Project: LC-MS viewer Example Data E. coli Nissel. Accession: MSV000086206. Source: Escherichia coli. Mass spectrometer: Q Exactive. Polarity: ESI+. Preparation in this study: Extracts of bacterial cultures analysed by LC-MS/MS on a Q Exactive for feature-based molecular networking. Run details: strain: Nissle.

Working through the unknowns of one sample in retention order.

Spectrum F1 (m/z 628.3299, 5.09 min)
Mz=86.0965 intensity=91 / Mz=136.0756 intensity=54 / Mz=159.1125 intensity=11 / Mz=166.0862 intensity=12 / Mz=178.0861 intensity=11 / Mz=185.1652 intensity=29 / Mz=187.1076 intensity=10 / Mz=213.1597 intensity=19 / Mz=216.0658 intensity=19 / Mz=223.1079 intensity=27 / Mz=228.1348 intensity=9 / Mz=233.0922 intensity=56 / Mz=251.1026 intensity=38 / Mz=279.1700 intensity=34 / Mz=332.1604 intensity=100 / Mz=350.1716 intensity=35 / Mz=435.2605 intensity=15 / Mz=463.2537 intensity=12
Ion formula probably C30H47N5NaO8+. Another ion of the same compound would help confirm this.

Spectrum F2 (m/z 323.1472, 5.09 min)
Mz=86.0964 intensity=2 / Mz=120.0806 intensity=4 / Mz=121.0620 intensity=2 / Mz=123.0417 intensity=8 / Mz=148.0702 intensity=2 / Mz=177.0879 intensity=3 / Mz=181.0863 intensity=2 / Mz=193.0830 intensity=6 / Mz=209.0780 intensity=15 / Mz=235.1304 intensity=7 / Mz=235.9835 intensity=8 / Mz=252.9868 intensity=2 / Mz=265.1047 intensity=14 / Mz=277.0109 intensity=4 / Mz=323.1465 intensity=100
Fragments with one fitting formula: 120.0806 C8H10N+, 86.0964 C5H12N+. Possible markers: 120.0806 (phenylalanine immonium), 86.0964 (leucine or isoleucine immonium).

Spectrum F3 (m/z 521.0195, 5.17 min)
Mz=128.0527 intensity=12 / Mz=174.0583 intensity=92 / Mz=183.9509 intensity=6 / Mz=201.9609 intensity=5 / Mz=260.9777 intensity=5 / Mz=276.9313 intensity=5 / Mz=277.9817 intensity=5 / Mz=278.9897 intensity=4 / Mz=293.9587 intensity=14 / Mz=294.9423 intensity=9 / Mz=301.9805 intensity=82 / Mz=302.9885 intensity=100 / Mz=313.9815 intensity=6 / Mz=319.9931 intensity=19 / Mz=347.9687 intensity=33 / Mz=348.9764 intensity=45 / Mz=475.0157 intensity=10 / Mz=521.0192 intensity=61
Candidate ion formulas, none certain: C13H17N2O18S+ (score 0.21, explains 97%).

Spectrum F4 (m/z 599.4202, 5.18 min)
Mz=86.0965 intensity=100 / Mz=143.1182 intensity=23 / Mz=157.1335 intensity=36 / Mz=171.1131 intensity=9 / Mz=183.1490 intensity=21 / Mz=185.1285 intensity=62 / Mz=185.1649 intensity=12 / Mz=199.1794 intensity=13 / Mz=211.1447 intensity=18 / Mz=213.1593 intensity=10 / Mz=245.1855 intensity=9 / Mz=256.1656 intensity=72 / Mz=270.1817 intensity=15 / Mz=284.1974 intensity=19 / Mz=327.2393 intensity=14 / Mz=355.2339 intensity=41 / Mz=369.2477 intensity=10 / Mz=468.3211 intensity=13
Fragments with one fitting formula: 143.1182 C7H15N2O+, 86.0965 C5H12N+. Possible markers: 86.0965 (leucine or isoleucine immonium).

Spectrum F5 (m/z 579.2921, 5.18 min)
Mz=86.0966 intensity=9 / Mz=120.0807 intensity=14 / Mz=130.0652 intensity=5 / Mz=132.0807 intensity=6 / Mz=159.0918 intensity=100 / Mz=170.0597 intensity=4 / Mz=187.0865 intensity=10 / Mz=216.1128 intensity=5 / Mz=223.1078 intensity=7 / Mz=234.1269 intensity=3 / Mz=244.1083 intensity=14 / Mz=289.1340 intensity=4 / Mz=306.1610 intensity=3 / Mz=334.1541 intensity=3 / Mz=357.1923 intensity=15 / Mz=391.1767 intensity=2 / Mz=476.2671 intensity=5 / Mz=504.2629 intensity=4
Ion C30H39N6O6+, likely [M+H]+ of C30H38N6O6; structure open. Likely class: Polypeptides.

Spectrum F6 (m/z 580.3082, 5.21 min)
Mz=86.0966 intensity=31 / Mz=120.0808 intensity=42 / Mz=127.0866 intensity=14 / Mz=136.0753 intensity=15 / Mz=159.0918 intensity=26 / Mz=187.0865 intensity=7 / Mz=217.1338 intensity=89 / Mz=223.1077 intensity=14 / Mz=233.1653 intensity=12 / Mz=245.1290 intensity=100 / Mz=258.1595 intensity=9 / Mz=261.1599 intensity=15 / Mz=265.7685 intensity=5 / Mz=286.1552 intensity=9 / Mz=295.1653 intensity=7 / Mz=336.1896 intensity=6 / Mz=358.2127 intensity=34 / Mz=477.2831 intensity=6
Fragments with one fitting formula: 159.0918 C10H11N2+, 120.0808 C8H10N+, 86.0966 C5H12N+. Possible markers: 159.0918 (tryptophan immonium), 120.0808 (phenylalanine immonium), 86.0966 (leucine or isoleucine immonium).

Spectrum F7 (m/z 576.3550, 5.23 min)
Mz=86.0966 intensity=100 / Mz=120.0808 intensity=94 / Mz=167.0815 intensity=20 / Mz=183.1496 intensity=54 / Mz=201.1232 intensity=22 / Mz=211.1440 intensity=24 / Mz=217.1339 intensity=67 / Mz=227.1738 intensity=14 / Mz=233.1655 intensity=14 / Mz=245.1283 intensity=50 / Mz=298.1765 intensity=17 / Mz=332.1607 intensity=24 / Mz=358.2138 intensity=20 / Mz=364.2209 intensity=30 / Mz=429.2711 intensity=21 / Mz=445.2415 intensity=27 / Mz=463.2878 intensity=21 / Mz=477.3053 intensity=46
Fragments with one fitting formula: 120.0808 C8H10N+, 86.0966 C5H12N+. Possible markers: 120.0808 (phenylalanine immonium), 86.0966 (leucine or isoleucine immonium).

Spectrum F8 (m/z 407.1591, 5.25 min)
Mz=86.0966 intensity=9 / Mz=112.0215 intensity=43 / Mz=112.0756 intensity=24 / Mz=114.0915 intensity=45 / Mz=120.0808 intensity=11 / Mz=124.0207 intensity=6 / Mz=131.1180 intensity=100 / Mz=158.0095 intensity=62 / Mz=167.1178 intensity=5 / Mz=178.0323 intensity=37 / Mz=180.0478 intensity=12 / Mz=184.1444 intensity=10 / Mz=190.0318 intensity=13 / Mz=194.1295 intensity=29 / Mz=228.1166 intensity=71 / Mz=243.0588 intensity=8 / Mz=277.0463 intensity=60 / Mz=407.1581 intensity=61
Fragments with one fitting formula: 131.1180 C6H15N2O+, 120.0808 C8H10N+, 114.0915 C6H12NO+, 86.0966 C5H12N+.

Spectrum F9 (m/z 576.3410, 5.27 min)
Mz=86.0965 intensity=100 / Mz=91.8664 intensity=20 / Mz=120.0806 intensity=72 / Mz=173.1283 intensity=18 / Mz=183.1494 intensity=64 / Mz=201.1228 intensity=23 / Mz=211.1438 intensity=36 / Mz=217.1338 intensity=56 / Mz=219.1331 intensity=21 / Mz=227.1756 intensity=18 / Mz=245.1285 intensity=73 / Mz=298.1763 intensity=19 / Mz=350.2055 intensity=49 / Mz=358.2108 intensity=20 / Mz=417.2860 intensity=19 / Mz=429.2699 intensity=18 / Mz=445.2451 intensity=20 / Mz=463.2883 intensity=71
Ion formula probably C29H46N5O7+. This scan alone may not settle the call.

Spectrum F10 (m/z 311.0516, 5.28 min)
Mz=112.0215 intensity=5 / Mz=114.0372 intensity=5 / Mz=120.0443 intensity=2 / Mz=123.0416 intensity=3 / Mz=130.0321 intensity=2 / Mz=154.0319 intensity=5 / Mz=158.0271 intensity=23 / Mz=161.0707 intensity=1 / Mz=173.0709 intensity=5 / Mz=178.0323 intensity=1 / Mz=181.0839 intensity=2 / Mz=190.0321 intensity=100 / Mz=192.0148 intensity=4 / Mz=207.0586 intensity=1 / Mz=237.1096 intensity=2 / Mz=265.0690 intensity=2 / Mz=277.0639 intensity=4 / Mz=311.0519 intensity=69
[M+H]+ of C13H14N2O3S2, probably O=C(O)C1CSC(C2CSC(c3ccccc3O)=N2)N1.
Ranked candidates for C13H14N2O3S2 [M+H]+: O=C(O)C1CSC(C2CSC(c3ccccc3O)=N2)N1 (0.76); other (0.24)

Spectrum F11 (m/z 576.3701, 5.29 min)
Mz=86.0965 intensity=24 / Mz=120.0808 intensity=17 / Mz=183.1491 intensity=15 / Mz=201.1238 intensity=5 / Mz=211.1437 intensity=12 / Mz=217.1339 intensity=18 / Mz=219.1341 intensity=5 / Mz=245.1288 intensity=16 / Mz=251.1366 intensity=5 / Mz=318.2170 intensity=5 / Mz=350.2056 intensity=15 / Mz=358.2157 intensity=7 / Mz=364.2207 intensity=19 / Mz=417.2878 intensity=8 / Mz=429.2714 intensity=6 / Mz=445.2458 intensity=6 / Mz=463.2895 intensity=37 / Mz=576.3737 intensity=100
Ion C28H51N5NaO6+, likely [M+Na]+ of C28H51N5O6; structure open. Another ion of the same compound would help confirm this.

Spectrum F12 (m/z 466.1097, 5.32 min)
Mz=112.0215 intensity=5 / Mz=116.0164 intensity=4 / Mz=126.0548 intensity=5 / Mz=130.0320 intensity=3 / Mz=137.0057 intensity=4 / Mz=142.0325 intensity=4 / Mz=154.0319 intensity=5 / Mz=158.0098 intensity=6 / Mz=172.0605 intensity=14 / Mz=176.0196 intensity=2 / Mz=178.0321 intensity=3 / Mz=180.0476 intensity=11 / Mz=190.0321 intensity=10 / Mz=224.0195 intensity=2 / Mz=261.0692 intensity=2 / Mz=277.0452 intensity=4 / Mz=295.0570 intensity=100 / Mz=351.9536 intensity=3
Candidate ion formulas, none certain: C20H24N3O6S2+ (score 0.21, explains 96%).

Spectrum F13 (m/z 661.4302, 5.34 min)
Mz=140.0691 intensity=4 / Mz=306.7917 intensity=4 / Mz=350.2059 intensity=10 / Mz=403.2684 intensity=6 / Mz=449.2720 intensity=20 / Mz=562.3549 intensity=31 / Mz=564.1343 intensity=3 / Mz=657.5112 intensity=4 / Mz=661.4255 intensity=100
Ion C32H58N6NaO7+, likely [M+Na]+ of C32H58N6O7; structure open. Likely class: Polypeptides. Another ion of the same compound would help confirm this.

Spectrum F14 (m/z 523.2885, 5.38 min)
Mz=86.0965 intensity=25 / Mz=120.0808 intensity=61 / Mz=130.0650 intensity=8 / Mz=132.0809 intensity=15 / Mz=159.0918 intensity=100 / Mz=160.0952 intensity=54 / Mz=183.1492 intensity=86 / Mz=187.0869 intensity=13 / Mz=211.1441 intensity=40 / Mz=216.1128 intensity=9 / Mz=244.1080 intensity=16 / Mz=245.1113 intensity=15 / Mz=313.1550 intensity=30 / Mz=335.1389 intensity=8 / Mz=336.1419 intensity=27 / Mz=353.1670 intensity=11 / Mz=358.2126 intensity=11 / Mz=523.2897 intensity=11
Fragments with one fitting formula: 159.0918 C10H11N2+, 132.0809 C9H10N+, 130.0650 C9H8N+, 120.0808 C8H10N+, 86.0965 C5H12N+. Possible markers: 159.0918 (tryptophan immonium), 120.0808 (phenylalanine immonium), 86.0965 (leucine or isoleucine immonium).

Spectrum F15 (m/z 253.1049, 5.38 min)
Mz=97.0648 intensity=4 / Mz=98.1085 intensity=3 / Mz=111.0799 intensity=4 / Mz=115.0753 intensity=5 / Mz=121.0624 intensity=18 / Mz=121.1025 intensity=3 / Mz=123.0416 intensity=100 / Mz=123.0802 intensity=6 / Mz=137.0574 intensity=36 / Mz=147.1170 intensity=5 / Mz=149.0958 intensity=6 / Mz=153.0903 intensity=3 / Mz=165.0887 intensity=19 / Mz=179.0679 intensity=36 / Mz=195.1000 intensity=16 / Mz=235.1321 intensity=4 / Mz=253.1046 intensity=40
Losses from the precursor: C5H8O4 to 121.0624. Assigned ions: 179.0679 C8H12NaO3+, 137.0574 C6H10NaO2+, 123.0416 C5H8NaO2+. Ion C11H18NaO5+, likely [M+Na]+ of C11H18O5; structure open.

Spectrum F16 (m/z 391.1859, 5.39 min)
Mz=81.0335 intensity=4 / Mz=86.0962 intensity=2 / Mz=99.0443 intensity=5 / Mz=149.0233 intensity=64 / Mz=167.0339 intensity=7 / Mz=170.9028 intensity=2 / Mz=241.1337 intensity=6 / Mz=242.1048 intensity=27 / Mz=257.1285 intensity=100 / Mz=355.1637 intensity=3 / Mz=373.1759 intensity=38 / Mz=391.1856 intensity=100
Losses from the precursor: H2O to 373.1759. Ion C20H27N2O6+, likely [M+H]+ of C20H26N2O6; structure open.

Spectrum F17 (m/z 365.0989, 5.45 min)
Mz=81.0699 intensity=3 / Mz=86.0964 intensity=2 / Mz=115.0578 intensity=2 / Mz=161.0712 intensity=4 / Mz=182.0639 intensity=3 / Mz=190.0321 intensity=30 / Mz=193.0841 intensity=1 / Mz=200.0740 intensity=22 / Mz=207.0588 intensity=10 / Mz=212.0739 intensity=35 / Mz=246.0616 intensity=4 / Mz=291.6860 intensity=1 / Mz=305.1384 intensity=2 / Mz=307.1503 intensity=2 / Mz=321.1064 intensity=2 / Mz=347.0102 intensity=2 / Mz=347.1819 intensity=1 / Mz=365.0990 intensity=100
Ion C17H21N2O3S2+, likely [M+H]+ of C17H20N2O3S2; structure open.

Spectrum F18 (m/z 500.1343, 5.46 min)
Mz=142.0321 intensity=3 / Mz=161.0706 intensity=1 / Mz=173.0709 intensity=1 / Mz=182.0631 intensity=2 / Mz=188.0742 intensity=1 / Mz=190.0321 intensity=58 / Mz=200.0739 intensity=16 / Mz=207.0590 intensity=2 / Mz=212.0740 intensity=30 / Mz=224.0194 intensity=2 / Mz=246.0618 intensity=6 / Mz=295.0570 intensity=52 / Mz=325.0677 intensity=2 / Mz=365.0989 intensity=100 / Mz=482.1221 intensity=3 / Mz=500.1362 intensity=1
Ion C21H30N3O5S3+, likely [M+H]+ of C21H29N3O5S3; structure open.

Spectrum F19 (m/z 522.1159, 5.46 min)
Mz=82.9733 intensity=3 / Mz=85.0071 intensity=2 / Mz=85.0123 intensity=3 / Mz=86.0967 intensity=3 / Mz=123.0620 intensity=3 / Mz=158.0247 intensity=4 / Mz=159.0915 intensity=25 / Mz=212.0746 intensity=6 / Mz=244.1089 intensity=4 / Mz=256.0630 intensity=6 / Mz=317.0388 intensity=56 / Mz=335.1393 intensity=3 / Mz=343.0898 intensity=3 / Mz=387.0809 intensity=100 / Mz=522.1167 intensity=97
Assigned ions: 387.0809 C17H20N2NaO3S2+, 317.0388 C13H14N2NaO2S2+. Ion C21H29N3NaO5S3+, likely [M+Na]+ of C21H29N3O5S3; structure open.

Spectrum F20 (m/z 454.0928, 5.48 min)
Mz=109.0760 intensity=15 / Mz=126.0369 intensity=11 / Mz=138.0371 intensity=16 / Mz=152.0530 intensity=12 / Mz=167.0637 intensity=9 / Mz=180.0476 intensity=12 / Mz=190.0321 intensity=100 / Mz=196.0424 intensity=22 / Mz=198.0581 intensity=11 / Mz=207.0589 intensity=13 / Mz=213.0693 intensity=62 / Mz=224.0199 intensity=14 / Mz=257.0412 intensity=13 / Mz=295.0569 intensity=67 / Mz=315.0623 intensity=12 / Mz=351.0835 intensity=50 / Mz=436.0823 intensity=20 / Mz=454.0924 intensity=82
Losses from the precursor: H2O to 436.0823. [M+H]+ of C19H23N3O4S3; a weak lead is Piscibactin, CC1(C(=O)O)CSC(CC(O)C2CSC(C3CSC(c4ccccc4O)=N3)N2)=N1 or something close to it.
Ranked candidates for C19H23N3O4S3 [M+H]+: Piscibactin, CC1(C(=O)O)CSC(CC(O)C2CSC(C3CSC(c4ccccc4O)=N3)N2)=N1 (0.29); other (0.71)

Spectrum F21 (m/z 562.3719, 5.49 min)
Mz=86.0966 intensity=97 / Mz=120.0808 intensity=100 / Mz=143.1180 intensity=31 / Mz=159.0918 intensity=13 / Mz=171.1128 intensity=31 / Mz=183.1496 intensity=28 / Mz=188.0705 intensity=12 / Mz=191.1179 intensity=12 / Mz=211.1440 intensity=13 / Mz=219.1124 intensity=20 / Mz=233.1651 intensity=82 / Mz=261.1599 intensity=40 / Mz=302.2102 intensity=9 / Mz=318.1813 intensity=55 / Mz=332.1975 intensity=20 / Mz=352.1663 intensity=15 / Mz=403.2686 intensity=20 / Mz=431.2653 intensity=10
Fragments with one fitting formula: 159.0918 C10H11N2+, 120.0808 C8H10N+, 86.0966 C5H12N+. Possible markers: 120.0808 (phenylalanine immonium), 86.0966 (leucine or isoleucine immonium).

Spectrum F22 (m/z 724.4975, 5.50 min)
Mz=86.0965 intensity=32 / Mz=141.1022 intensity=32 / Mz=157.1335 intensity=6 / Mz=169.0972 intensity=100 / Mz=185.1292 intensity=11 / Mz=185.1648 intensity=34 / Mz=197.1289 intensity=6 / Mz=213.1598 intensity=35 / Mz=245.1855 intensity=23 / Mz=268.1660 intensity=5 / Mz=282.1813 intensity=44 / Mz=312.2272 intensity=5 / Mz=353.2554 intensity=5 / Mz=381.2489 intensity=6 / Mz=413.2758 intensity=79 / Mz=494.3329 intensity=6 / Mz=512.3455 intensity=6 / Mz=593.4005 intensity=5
Ion C36H66N7O8+, likely [M+H]+ of C36H65N7O8; structure open.

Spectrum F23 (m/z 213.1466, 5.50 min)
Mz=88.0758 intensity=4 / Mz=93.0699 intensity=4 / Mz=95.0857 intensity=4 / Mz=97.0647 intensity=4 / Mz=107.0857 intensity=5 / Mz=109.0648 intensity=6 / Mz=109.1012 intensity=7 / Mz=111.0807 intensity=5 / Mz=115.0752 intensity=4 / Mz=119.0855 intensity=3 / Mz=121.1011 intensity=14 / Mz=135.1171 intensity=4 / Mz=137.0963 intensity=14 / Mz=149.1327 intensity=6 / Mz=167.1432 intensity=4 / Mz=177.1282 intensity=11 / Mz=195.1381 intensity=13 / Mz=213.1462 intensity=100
Fragments with one fitting formula: 137.0963 C9H13O+, 121.1011 C9H13+, 109.1012 C8H13+, 93.0699 C7H9+.

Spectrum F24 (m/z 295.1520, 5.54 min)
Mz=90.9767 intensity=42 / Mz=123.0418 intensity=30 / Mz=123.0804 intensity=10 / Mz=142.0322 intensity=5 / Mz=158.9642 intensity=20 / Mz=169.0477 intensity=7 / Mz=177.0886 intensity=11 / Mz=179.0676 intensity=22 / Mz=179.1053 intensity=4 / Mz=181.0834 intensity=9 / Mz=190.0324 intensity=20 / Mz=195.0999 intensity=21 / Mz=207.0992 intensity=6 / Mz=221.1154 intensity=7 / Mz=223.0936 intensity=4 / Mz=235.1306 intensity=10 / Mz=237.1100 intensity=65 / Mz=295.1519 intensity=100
Losses from the precursor: C2H4O2 to 235.1306. Ion formula probably C14H24NaO5+.

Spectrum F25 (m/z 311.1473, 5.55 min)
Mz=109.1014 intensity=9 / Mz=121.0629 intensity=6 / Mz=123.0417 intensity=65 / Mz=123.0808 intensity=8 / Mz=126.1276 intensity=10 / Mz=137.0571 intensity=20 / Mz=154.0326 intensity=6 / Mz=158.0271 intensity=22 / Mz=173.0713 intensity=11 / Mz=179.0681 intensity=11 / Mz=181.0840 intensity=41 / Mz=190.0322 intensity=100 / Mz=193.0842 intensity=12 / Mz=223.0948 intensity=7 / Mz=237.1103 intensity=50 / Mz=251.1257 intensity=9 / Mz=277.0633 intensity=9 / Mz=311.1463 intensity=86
Fragment formulas: 237.1103 C11H18NaO4+, 193.0842 C9H14NaO3+, 181.0840 C8H14NaO3+, 179.0681 C8H12NaO3+, 137.0571 C6H10NaO2+, 123.0417 C5H8NaO2+. Ion formula probably C14H24NaO6+.
